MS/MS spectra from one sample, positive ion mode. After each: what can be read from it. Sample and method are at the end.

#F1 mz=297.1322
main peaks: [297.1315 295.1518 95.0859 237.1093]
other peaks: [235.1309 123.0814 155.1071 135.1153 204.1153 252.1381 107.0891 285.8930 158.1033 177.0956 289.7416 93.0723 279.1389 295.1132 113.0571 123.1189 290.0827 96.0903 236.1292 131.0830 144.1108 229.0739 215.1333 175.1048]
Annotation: Ion C13H22NaO6+, likely [M+Na]+ of C13H22O6; structure open. Retention 261 s.
Assigned peaks: 297.1315: C13H22NaO6+ precursor | 237.1093: C11H18NaO4+ loss of C2H4O2 | 235.1309: C12H20NaO3+ loss of CH2O3 | 155.1071: C9H15O2+ | 123.0814: C8H11O+ | 113.0571: C4H10NaO2+ | 95.0859: C7H11+
Structure candidates for C13H22O6 [M+Na]+, most likely first: 2,2-bis(acetyloxymethyl)pentyl acetate, CCCC(COC(C)=O)(COC(C)=O)COC(C)=O (24%) | CCCCC(OC(C)=O)C(COC(C)=O)OC(C)=O (in silico) (4%) | 4,7-diacetyloxyheptyl acetate, CC(=O)OCCCC(CCCOC(C)=O)OC(C)=O (4%) | (3,5-diacetyloxy-2,4-dimethylpentyl) acetate, CC(=O)OCC(C)C(OC(C)=O)C(C)COC(C)=O (3%) | none of these (65%)

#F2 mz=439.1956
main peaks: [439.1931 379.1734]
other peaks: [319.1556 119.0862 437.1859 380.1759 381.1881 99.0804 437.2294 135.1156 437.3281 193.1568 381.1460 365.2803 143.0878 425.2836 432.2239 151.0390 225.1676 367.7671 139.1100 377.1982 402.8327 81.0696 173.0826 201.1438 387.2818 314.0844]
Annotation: Best ion formula, uncertain: C20H32NaO9+. This scan alone may not settle the call. Retention 261 s.
Assigned peaks: 439.1931: C20H32NaO9+ precursor | 381.1881: C18H30NaO7+ loss of C2H2O2 | 379.1734: C18H28NaO7+ loss of C2H4O2 | 319.1556: C18H23O5+ | 193.1568: C11H22NaO+ | 173.0826: C8H13O4+ | 151.0390: C8H7O3+ | 139.1100: C7H16NaO+ | 119.0862: C9H11+ | 99.0804: C6H11O+ | 81.0696: C6H9+

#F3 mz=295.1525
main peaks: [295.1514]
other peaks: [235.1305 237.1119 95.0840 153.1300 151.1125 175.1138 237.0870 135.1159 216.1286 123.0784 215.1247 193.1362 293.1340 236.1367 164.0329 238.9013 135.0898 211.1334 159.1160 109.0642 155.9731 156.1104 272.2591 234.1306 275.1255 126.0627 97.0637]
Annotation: Best ion formula, uncertain: C14H24NaO5+. Retention 262 s.
Assigned peaks: 295.1514: C14H24NaO5+ precursor | 235.1305: C12H20NaO3+ loss of C2H4O2 | 211.1334: C12H19O3+ loss of C2H5NaO2 | 175.1138: C12H15O+ | 151.1125: C10H15O+ | 123.0784: C6H12NaO+ | 109.0642: C7H9O+ | 97.0637: C4H10NaO+
Structure candidates for C14H24O5 [M+Na]+, most likely first: CC(=O)OC1CC(C(C)(C)O)C(OC(C)=O)CC1C (19%) | none of these (81%)

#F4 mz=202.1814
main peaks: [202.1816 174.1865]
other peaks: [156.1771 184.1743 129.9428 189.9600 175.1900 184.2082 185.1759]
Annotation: Ion C11H24NO2+, likely [M+H]+ of C11H23NO2; structure open. This scan alone may not settle the call. Retention 262 s.
Assigned peaks: 202.1816: C11H24NO2+ precursor | 174.1865: C10H24NO+ loss of CO

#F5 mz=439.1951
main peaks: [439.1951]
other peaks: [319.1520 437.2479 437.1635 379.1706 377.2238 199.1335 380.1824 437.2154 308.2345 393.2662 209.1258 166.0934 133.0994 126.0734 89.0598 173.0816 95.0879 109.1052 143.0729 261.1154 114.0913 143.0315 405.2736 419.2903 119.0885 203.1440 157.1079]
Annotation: Best ion formula, uncertain: C20H32NaO9+. Retention 262 s.

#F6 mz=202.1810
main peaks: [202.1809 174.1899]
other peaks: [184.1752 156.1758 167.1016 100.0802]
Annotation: Ion formula C11H24NO2+; adduct and structure open. This scan alone may not settle the call. Retention 263 s.

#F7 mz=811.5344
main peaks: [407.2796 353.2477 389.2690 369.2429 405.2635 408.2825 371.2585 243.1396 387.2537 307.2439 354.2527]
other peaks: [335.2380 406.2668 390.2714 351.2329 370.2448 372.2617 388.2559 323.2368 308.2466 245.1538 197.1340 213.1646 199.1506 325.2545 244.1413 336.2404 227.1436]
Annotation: Best ion formula, uncertain: C48H73O10+. What was isolated is the M+2 isotope of that ion. Retention 264 s.

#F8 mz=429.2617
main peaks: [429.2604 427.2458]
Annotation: Best ion formula, uncertain: C24H38NaO5+. Retention 264 s.

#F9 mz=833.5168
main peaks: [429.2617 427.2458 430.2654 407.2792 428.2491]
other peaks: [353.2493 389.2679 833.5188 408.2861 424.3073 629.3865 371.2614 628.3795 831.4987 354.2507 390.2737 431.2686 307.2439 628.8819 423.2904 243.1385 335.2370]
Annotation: Best ion formula, uncertain: C48H72NaO10+. What was isolated is the M+2 isotope of that ion. Retention 265 s.

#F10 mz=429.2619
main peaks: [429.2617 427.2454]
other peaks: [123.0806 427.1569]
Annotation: Best ion formula, uncertain: C24H38NaO5+. Retention 265 s.

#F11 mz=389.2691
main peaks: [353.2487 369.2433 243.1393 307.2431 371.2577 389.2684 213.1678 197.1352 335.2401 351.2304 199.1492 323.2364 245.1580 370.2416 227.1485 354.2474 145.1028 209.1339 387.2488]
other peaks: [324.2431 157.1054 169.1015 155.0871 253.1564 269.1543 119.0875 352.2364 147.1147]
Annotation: [M+H-H2O]+ of C24H38O5; a weak lead is 7-Ketodeoxycholic acid, CC(CCC(=O)O)C1CCC2C3C(=O)CC4CC(O)CCC4(C)C3CC(O)C12C or something close to it. Likely class: Steroids and steroid derivatives. Retention 265 s.
Assigned peaks: 389.2684: C24H37O4+ precursor | 371.2577: C24H35O3+ loss of H2O | 353.2487: C24H33O2+ loss of 2 H2O | 335.2401: C24H31O+ loss of 3 H2O | 323.2364: C23H31O+ loss of CH6O3 | 307.2431: C23H31+ loss of CH6O4 | 243.1393: C16H19O2+ | 209.1339: C16H17+ | 199.1492: C15H19+ | 169.1015: C13H13+ | 155.0871: C12H11+ | 145.1028: C11H13+
Structure candidates, most likely first: 7-Ketodeoxycholic acid, CC(CCC(=O)O)C1CCC2C3C(=O)CC4CC(O)CCC4(C)C3CC(O)C12C as [M+H-H2O]+ (35%) | 3,12-Diketocholanic acid, CC(CCC(=O)O)C1CCC2C3CCC4CC(=O)CCC4(C)C3CC(=O)C12C as [M+H]+ (13%) | none of these (52%)

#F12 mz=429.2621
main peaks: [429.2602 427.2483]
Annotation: Best ion formula, uncertain: C24H38NaO5+. Retention 265 s.

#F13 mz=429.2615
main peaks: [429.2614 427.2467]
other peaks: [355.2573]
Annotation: Ion formula C24H38NaO5+; adduct and structure open. Retention 266 s.

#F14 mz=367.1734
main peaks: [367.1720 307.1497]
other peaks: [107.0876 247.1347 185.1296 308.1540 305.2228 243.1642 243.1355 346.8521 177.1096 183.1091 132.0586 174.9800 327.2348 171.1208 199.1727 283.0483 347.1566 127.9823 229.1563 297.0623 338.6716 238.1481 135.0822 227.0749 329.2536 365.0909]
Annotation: Best ion formula, uncertain: C17H28NaO7+. Retention 267 s.

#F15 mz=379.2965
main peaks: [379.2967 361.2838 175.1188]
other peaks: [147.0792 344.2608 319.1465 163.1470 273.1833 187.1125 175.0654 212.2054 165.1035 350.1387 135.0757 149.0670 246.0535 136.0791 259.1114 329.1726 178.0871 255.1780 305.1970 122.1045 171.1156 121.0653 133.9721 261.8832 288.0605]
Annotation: Best ion formula, uncertain: C22H39N2O3+. Retention 268 s.

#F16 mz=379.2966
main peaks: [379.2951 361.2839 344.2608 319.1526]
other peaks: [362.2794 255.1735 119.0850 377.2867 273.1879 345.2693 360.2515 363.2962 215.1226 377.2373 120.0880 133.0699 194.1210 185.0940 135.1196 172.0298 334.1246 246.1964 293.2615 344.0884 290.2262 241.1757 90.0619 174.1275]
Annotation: Best ion formula, uncertain: C22H39N2O3+. Retention 269 s.
Assigned peaks: 379.2951: C22H39N2O3+ precursor | 361.2839: C22H37N2O2+ loss of H2O | 345.2693: C22H35NO2+• | 344.2608: C22H34NO2+ loss of H2O + NH3 | 293.2615: C18H33N2O+ loss of C4H6O2 | 185.0940: C8H13N2O3+ | 174.1275: C12H16N+ | 119.0850: C9H11+

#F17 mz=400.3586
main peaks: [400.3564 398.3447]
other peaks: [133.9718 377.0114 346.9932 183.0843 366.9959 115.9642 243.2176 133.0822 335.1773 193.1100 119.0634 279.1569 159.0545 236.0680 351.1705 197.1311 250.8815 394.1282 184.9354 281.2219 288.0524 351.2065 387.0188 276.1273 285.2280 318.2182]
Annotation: Ion formula C27H46NO+; adduct and structure open. This scan alone may not settle the call. Retention 269 s.

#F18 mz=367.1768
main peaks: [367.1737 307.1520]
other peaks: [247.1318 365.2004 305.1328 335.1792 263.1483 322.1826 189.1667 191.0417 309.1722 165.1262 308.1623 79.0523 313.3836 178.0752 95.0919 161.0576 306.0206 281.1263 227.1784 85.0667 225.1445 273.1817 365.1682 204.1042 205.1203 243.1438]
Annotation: Best ion formula, uncertain: C19H27O7+. This scan alone may not settle the call. Retention 269 s.

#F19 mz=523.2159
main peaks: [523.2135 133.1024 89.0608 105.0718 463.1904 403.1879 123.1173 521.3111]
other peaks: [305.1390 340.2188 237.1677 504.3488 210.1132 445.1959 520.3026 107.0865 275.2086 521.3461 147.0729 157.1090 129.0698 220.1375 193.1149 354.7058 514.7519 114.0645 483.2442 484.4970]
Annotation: Best ion formula, uncertain: C24H36NaO11+. This scan alone may not settle the call. Retention 269 s.

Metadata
Organism: Homo sapiens
Mass spectrometer: maXis impact HD
Study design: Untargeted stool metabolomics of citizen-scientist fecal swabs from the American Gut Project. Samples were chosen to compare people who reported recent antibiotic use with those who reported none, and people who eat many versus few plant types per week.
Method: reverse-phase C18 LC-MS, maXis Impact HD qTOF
Extract: 90% ethanol-water
Material: stool (fecal swab)
Study: American Gut Phase 1 - Metabolomics
